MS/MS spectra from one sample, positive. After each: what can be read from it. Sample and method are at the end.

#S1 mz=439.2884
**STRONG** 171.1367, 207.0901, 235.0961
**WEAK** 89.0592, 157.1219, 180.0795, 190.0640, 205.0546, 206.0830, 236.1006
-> Composition C21H43O9+; not identified further. This scan alone may not settle the call. Observed at 7.5 min.

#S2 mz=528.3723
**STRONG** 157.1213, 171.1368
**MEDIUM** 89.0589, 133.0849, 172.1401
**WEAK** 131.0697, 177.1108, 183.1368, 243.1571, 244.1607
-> Tentative composition C25H54NO10+. This spectrum alone may not be enough to confirm it. Observed at 7.6 min.
Fragment ions: 243.1571: C13H23O4+; 183.1368: C11H19O2+; 177.1108: C8H17O4+; 171.1368: C10H19O2+; 157.1213: C9H17O2+; 133.0849: C6H13O3+; 131.0697: C6H11O3+; 89.0589: C4H9O2+

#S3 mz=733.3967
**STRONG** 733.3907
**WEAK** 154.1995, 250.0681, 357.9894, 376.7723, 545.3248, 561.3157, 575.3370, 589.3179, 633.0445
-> Tentative composition C34H62NaO15+. Another ion of the same compound would help confirm this. Observed at 7.8 min.

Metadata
Source given for the study: environmental samples
MS platform: LTQ Orbitrap Elite
Run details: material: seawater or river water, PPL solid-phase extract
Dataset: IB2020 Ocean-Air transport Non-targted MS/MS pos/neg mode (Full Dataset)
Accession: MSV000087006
